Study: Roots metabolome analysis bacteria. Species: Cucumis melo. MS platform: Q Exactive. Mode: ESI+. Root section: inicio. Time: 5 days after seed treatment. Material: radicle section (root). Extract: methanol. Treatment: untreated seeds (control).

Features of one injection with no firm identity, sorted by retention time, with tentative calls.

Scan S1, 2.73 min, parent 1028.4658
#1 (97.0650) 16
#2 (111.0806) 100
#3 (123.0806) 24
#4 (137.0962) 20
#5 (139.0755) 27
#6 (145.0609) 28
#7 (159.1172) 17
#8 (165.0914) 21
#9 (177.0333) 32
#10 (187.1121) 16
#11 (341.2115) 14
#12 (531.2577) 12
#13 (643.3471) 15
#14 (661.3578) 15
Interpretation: Small ions: 159.1172 C12H15+, 145.0609 C5H9N2O3+, 137.0962 C9H13O+, 123.0806 C8H11O+, 111.0806 C7H11O+, 97.0650 C6H9O+. No formula scored well. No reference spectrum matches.

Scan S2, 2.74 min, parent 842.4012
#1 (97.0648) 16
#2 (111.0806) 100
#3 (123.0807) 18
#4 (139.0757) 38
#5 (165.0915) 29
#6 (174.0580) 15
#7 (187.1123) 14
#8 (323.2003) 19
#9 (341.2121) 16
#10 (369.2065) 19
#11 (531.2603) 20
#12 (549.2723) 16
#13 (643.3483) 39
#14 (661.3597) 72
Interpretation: Small ions: 165.0915 C10H13O2+, 139.0757 C8H11O2+, 123.0807 C8H11O+, 111.0806 C7H11O+, 97.0648 C6H9O+. No formula scored well. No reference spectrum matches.

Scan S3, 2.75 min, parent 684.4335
#1 (83.0494) 20 C5H7O+
#2 (95.0858) 14 C7H11+
#3 (135.1170) 12 C10H15+
#4 (159.1169) 12 C12H15+
#5 (173.1329) 26 C13H17+
#6 (179.1433) 33 C12H19O+
#7 (219.1387) 31 C14H19O2+
#8 (237.1476) 36
#9 (269.1900) 11 C19H25O+
#10 (295.2065) 10 C21H27O+
#11 (335.2371) 23 C24H31O+
#12 (353.2481) 76 C24H33O2+
#13 (371.2588) 45 C24H35O3+
#14 (389.2693) 100 C24H37O4+
Interpretation: Likely formula C36H58O11 ([M+NH4]+, ion C36H62NO11+).

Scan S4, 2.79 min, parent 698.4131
#1 (95.0492) 24 C6H7O+
#2 (97.0650) 18 C6H9O+
#3 (111.0806) 47 C7H11O+
#4 (113.0598) 25 C6H9O2+
#5 (123.0805) 25 C8H11O+
#6 (137.0962) 34 C9H13O+
#7 (139.0755) 31 C8H11O2+
#8 (159.1173) 21 C12H15+
#9 (165.0912) 20 C10H13O2+
#10 (173.1326) 18 C13H17+
#11 (447.2910) 21
#12 (465.3003) 37
#13 (483.3115) 100
#14 (501.3216) 92 C30H45O6+
Interpretation: The ion is C36H60NO12+. Class: Steroids and steroid derivatives.

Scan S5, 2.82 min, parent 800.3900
#1 (111.0807) 55 C7H11O+
#2 (122.0272) 21 C3H8NO2S+
#3 (123.0806) 19 C8H11O+
#4 (139.0756) 24 C8H11O2+
#5 (165.0915) 8 C10H13O2+
#6 (189.1278) 16 C13H17O+
#7 (283.1699) 7 C19H23O2+
#8 (323.2000) 19 C22H27O2+
#9 (369.2072) 25 C23H29O4+
#10 (387.2161) 10
#11 (481.2935) 41 C30H41O5+
#12 (499.3052) 100 C30H43O6+
#13 (638.3339) 9
#14 (661.3568) 17 C36H53O11+
Interpretation: Likely formula C39H61NO14S ([M+H]+, ion C39H62NO14S+). Class: Steroids and steroid derivatives.
Candidates for C39H61NO14S [M+H]+, with the chance of each: 0.14 CC1(C)C(=O)C(OC2OC(CO)C(O)C(O)C2O)CC2C1=CCC1C2(C)C(=O)CC2(C)C(C(C)(O)C(=O)CC(SCC(N)C(=O)O)C(C)(C)O)C(O)CC12C (in silico) | 0.86 something else

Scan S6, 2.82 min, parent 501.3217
#1 (95.0493) 14 C6H7O+
#2 (97.0651) 41 C6H9O+
#3 (111.0806) 84 C7H11O+
#4 (113.0606) 13 C6H9O2+
#5 (123.0810) 14 C8H11O+
#6 (137.0959) 17 C9H13O+
#7 (139.0756) 15 C8H11O2+
#8 (159.1171) 16 C12H15+
#9 (161.0969) 17 C11H13O+
#10 (165.0915) 13 C10H13O2+
#11 (335.0944) 100
#12 (353.2078) 13
#13 (389.2353) 19
#14 (483.3138) 19
Interpretation: The ion is C30H45O6+. Class: Steroids and steroid derivatives. May be an in-source fragment.

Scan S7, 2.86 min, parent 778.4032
#1 (97.0649) 16 C6H9O+
#2 (109.1009) 13 C8H13+
#3 (111.0806) 50 C7H11O+
#4 (123.0805) 30 C8H11O+
#5 (137.0963) 31 C9H13O+
#6 (139.0755) 15 C8H11O2+
#7 (165.0913) 13 C10H13O2+
#8 (463.2831) 14 C30H39O4+
#9 (481.2943) 45 C30H41O5+
#10 (598.3372) 23 C34H48NO8+
#11 (616.3498) 42 C34H50NO9+
#12 (643.3538) 13 C39H49NO7+•
#13 (760.3931) 18 C40H58NO13+ (loss of H2O)
#14 (778.4021) 100 precursor
Interpretation: Tentative composition C40H60NO14+.

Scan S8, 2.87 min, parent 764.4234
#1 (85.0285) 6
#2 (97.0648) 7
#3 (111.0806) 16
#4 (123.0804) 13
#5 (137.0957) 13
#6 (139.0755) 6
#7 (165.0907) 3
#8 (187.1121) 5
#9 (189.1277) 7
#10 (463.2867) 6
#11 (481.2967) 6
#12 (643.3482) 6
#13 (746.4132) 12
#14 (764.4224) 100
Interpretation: Losses from the precursor: H2O to 746.4132. Small ions: 123.0804 C8H11O+, 111.0806 C7H11O+, 97.0648 C6H9O+, 85.0285 C4H5O2+. No formula scored well. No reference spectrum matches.

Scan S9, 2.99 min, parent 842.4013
#1 (97.0650) 16 C6H9O+
#2 (111.0805) 97 C7H11O+
#3 (123.0805) 23 C8H11O+
#4 (139.0754) 35 C8H11O2+
#5 (165.0912) 27 C10H13O2+
#6 (174.0586) 25 C7H12NO2S+
#7 (187.1119) 18 C13H15O+
#8 (189.1276) 20 C13H17O+
#9 (369.2066) 34 C23H29O4+
#10 (387.2173) 25 C23H31O5+
#11 (481.2953) 55 C30H41O5+
#12 (499.3057) 100 C30H43O6+
#13 (602.3159) 16
#14 (661.3585) 19
Interpretation: Tentative composition C41H64NO15S+.

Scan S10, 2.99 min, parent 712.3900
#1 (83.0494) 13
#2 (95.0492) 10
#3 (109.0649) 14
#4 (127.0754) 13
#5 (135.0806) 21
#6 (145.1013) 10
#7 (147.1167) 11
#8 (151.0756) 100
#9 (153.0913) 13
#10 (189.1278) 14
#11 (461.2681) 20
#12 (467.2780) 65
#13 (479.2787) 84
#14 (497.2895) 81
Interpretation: The ion is C36H58NO13+. This scan alone may not settle the call. Some main peaks are unassigned, so the spectrum may be mixed.

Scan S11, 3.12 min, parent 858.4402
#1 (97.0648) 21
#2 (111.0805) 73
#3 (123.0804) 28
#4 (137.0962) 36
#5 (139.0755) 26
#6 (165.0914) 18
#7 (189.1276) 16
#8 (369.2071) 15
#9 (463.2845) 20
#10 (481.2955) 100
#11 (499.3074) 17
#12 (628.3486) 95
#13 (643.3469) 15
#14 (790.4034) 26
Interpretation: Small ions: 137.0962 C9H13O+, 123.0804 C8H11O+, 111.0805 C7H11O+, 97.0648 C6H9O+. No formula scored well. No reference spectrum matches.

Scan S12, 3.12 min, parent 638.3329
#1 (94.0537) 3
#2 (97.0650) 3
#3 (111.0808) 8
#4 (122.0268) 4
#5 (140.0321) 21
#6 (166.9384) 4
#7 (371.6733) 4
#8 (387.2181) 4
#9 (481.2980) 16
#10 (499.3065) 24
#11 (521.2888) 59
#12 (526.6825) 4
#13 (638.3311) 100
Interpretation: Small ions: 111.0808 C7H11O+, 97.0650 C6H9O+. No formula scored well. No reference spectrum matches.

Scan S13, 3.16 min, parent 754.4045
#1 (83.0493) 31 C5H7O+
#2 (95.0491) 24 C6H7O+
#3 (135.1171) 28 C10H15+
#4 (161.0959) 26 C11H13O+
#5 (179.1431) 23 C12H19O+
#6 (219.1387) 37 C14H19O2+
#7 (237.1483) 28 C14H21O3+
#8 (353.2462) 24
#9 (371.2581) 100 C24H35O3+
#10 (389.2686) 74 C24H37O4+
#11 (467.2815) 29 C29H39O5+
#12 (479.2770) 33
#13 (485.2895) 29 C29H41O6+
#14 (497.2861) 39
Interpretation: Tentative composition C38H60NO14+. This scan alone may not settle the call.

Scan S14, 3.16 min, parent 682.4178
#1 (85.0649) 20 C5H9O+
#2 (95.0857) 17 C7H11+
#3 (109.1012) 17 C8H13+
#4 (135.0807) 33 C9H11O+
#5 (137.0963) 27 C9H13O+
#6 (149.0963) 17 C10H13O+
#7 (159.1170) 15 C12H15+
#8 (189.1277) 15 C13H17O+
#9 (309.2212) 19 C22H29O+
#10 (325.2163) 23 C22H29O2+
#11 (327.2332) 34 C22H31O2+
#12 (351.2335) 37 C24H31O2+
#13 (369.2429) 100 C24H33O3+
#14 (467.3178) 20
Interpretation: Likely formula C36H56O11 ([M+NH4]+, ion C36H60NO11+). This scan alone may not settle the call.

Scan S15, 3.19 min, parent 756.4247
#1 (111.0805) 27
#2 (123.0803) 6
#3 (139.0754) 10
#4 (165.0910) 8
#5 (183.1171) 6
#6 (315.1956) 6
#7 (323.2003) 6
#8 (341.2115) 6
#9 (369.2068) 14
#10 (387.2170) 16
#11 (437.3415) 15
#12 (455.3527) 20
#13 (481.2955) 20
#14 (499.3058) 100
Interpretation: Small ions: 123.0803 C8H11O+, 111.0805 C7H11O+. Ranked ion formulas (unconfirmed): C42H63NO9P+ (100% of fragment height). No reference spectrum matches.

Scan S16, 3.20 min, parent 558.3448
#1 (85.0286) 27 C4H5O2+
#2 (95.0492) 18 C6H7O+
#3 (105.0183) 33 C3H5O4+
#4 (111.0806) 15 C7H11O+
#5 (127.0390) 36 C6H7O3+
#6 (135.0806) 12 C9H11O+
#7 (148.1122) 30 C10H14N+
#8 (149.0963) 13 C10H13O+
#9 (161.0962) 16 C11H13O+
#10 (166.1228) 19 C10H16NO+
#11 (175.1120) 15 C12H15O+
#12 (480.3105) 31 C30H42NO4+ (loss of C2H6O3)
#13 (481.2947) 13 C30H41O5+ (loss of C2H7NO2)
#14 (498.3217) 100 C30H44NO5+ (loss of C2H4O2)
Interpretation: [M+H]+ of C32H47NO7; best candidate, uncertain: CC(=O)OC(C)(C)C=CC(=O)C(C)(O)C1C(O)CC2(C)C3CC=C4C(CC(N)C(=O)C4(C)C)C3(C)C(=O)CC12C. Class: Steroids and steroid derivatives. This scan alone may not settle the call.
Candidates for C32H47NO7 [M+H]+, with the chance of each: 0.62 CC(=O)OC(C)(C)C=CC(=O)C(C)(O)C1C(O)CC2(C)C3CC=C4C(CC(N)C(=O)C4(C)C)C3(C)C(=O)CC12C | 0.38 something else

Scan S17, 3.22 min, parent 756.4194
#1 (107.0856) 6 C8H11+
#2 (111.0805) 28 C7H11O+
#3 (123.0804) 6 C8H11O+
#4 (139.0753) 9 C8H11O2+
#5 (165.0912) 8 C10H13O2+
#6 (189.1275) 6 C13H17O+
#7 (323.2007) 7 C22H27O2+
#8 (341.2105) 7 C22H29O3+
#9 (369.2061) 14 C23H29O4+
#10 (387.2169) 17 C23H31O5+
#11 (437.3416) 10 C30H45O2+
#12 (455.3532) 12 C30H47O3+
#13 (481.2951) 21
#14 (499.3055) 100 C30H43O6+
Interpretation: Likely formula C38H58O14 ([M+NH4]+, ion C38H62NO14+). Class: Steroids and steroid derivatives.
Candidates for C38H58O14 [M+NH4]+, with the chance of each: 0.10 CC(=O)OC(C)(C)C=CC(=O)C(C)(O)C1C(O)CC2(C)C3C(O)C=C4C(CC(OC5OC(CO)C(O)C(O)C5O)C(O)C4(C)C)C3(C)C(=O)CC12C (in silico) | 0.90 something else

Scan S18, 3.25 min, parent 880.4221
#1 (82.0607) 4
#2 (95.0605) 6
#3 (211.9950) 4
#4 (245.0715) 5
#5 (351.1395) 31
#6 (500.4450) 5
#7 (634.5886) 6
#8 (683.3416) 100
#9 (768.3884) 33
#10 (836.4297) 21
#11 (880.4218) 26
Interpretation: Losses from the precursor: CO2 to 836.4297. Small ions: 95.0605 C5H7N2+. No formula scored well. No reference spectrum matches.

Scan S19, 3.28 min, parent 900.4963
#1 (85.0650) 28 C5H9O+
#2 (105.0183) 12 C3H5O4+
#3 (109.1014) 22 C8H13+
#4 (127.0391) 14 C6H7O3+
#5 (161.1328) 10 C12H17+
#6 (173.1326) 12 C13H17+
#7 (179.1432) 30 C12H19O+
#8 (189.1634) 10 C14H21+
#9 (221.1538) 45 C14H21O2+
#10 (337.2526) 18 C24H33O+
#11 (355.2637) 39 C24H35O2+
#12 (373.2740) 100 C24H37O3+
#13 (419.3308) 17 C30H43O+
#14 (437.3412) 18 C30H45O2+
Interpretation: Likely formula C45H70O17 ([M+NH4]+, ion C45H74NO17+).

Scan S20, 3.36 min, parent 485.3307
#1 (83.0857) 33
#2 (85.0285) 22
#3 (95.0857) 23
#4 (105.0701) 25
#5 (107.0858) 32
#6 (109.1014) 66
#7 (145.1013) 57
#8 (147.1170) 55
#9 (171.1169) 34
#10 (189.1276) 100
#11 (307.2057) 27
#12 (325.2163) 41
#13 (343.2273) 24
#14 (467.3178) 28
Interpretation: Small ions: 171.1169 C13H15+, 147.1170 C11H15+, 145.1013 C11H13+, 109.1014 C8H13+, 107.0858 C8H11+, 105.0701 C8H9+, 95.0857 C7H11+, 85.0285 C4H5O2+, 83.0857 C6H11+. No formula scored well. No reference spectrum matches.

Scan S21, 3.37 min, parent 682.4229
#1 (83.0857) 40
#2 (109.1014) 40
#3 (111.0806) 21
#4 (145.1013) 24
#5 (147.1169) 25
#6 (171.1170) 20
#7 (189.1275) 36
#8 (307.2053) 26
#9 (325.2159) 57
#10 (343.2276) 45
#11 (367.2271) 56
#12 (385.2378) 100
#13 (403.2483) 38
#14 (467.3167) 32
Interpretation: Small ions: 171.1170 C13H15+, 147.1169 C11H15+, 145.1013 C11H13+, 111.0806 C7H11O+, 109.1014 C8H13+, 83.0857 C6H11+. Ranked ion formulas (unconfirmed): C42H56N3O5+ (100% of fragment height). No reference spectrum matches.

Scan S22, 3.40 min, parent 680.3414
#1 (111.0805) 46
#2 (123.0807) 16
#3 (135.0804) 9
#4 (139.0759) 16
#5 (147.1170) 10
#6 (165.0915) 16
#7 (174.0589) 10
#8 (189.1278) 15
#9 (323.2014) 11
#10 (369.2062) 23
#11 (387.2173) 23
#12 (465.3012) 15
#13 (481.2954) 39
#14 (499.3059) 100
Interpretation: Small ions: 165.0915 C10H13O2+, 147.1170 C11H15+, 139.0759 C8H11O2+, 135.0804 C9H11O+, 123.0807 C8H11O+, 111.0805 C7H11O+. Ranked ion formulas (unconfirmed): C31H55NO13P+ (100% of fragment height); C36H51NNaO10+ (96% of fragment height). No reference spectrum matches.

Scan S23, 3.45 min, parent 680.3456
#1 (111.0805) 53 C7H11O+
#2 (123.0805) 14 C8H11O+
#3 (139.0755) 20 C8H11O2+
#4 (165.0912) 15 C10H13O2+
#5 (174.0585) 15 C7H12NO2S+
#6 (183.1170) 12 C14H15+
#7 (189.1276) 9 C13H17O+
#8 (323.2004) 11 C22H27O2+
#9 (341.2117) 10 C22H29O3+
#10 (369.2066) 28 C23H29O4+
#11 (387.2173) 26 C23H31O5+
#12 (481.2954) 49 C30H41O5+
#13 (499.3058) 100 C30H43O6+
#14 (602.3156) 16 C33H48NO7S+ (loss of C2H6O3)
Interpretation: Tentative composition C35H54NO10S+. This ion alone may not settle the call.

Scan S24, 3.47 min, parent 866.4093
#1 (111.0803) 74 C7H11O+
#2 (123.0808) 11 C8H11O+
#3 (139.0755) 31 C8H11O2+
#4 (145.0607) 32 C5H9N2O3+
#5 (165.0911) 17 C10H13O2+
#6 (171.1184) 7
#7 (177.0325) 11 C5H9N2O3S+
#8 (283.1679) 9
#9 (341.2135) 9
#10 (351.1977) 8
#11 (369.2068) 39
#12 (387.2175) 24
#13 (481.2961) 65
#14 (499.3053) 100
Interpretation: Tentative composition C42H64N3O14S+.
Candidates for C42H63N3O14S [M+H]+, with the chance of each: 0.15 CC(=O)OC(C)(C)C(CC(=O)C(C)(O)C1C(O)CC2(C)C3CC=C4C(CC(O)C(=O)C4(C)C)C3(C)C(=O)CC12C)SCC(NC(=O)CCC(N)C(=O)O)C(=O)NCC(=O)O (in silico) | 0.85 something else

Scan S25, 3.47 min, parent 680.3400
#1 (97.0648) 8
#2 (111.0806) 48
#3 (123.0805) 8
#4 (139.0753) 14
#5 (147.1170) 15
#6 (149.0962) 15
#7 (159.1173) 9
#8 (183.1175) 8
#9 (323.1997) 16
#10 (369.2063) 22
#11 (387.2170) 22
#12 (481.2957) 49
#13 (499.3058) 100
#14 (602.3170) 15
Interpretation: Small ions: 159.1173 C12H15+, 149.0962 C10H13O+, 147.1170 C11H15+, 123.0805 C8H11O+, 111.0806 C7H11O+, 97.0648 C6H9O+. Ranked ion formulas (unconfirmed): C31H55NO13P+ (100% of fragment height). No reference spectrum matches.

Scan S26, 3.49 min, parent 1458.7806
#1 (95.0493) 30 C6H7O+
#2 (97.0649) 17 C6H9O+
#3 (111.0805) 20 C7H11O+
#4 (135.0806) 21 C9H11O+
#5 (149.0964) 17 C10H13O+
#6 (161.0963) 26 C11H13O+
#7 (325.2160) 16 C22H29O2+
#8 (445.2740) 18 C30H37O3+
#9 (463.2856) 44 C30H39O4+
#10 (481.2955) 100 C30H41O5+
#11 (499.3052) 22 C30H43O6+
#12 (607.3270) 28
#13 (625.3378) 66
#14 (643.3478) 37
Interpretation: [2M+NH4]+ of C38H56O13; a weak lead is Cucurbitacin B 2-O-beta-D-glucoside, CC(=O)OC(C)(C)C=CC(=O)C(C)(O)C1C(O)CC2(C)C3CC=C4C(CC(OC5OC(CO)C(O)C(O)C5O)C(=O)C4(C)C)C3(C)C(=O)CC12C or something close to it. Class: Steroids and steroid derivatives. This ion alone may not settle the call.

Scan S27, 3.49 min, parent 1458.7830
#1 (95.0493) 36 C6H7O+
#2 (97.0650) 23 C6H9O+
#3 (135.0807) 18 C9H11O+
#4 (149.0962) 18 C10H13O+
#5 (161.0966) 31 C11H13O+
#6 (241.1600) 18
#7 (325.2163) 19 C22H29O2+
#8 (445.2727) 20 C30H37O3+
#9 (463.2859) 40 C30H39O4+
#10 (481.2948) 100 C30H41O5+
#11 (499.3028) 27
#12 (607.3290) 30
#13 (625.3373) 69
#14 (643.3460) 38
Interpretation: [2M+NH4]+ of C38H56O13; a weak lead is Cucurbitacin B 2-O-beta-D-glucoside, CC(=O)OC(C)(C)C=CC(=O)C(C)(O)C1C(O)CC2(C)C3CC=C4C(CC(OC5OC(CO)C(O)C(O)C5O)C(=O)C4(C)C)C3(C)C(=O)CC12C or something close to it. Class: Steroids and steroid derivatives. This ion alone may not settle the call.

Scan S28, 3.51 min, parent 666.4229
#1 (85.0648) 13 C5H9O+
#2 (95.0857) 23 C7H11+
#3 (107.0858) 32 C8H11+
#4 (109.1012) 26 C8H13+
#5 (119.0858) 15 C9H11+
#6 (131.0857) 39 C10H11+
#7 (133.1014) 19 C10H13+
#8 (135.1169) 8 C10H15+
#9 (145.1016) 8 C11H13+
#10 (147.1169) 8 C11H15+
#11 (153.0912) 21 C9H13O2+
#12 (159.1170) 25 C12H15+
#13 (173.1326) 100 C13H17+
#14 (201.1638) 26 C15H21+
Interpretation: Likely formula C36H56O10 ([M+NH4]+, ion C36H60NO10+).

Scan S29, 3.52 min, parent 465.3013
#1 (88.9001) 3
#2 (93.0697) 5 C7H9+
#3 (107.0858) 21 C8H11+
#4 (109.0648) 9 C7H9O+
#5 (119.0863) 4 C9H11+
#6 (121.0648) 20 C8H9O+
#7 (145.1007) 4
#8 (147.1173) 5 C11H15+
#9 (149.0964) 100 C10H13O+
#10 (163.1117) 7 C11H15O+
#11 (280.9116) 4
#12 (382.0385) 4
#13 (465.2984) 18 precursor
Interpretation: Tentative composition C30H41O4+. May be an in-source fragment.
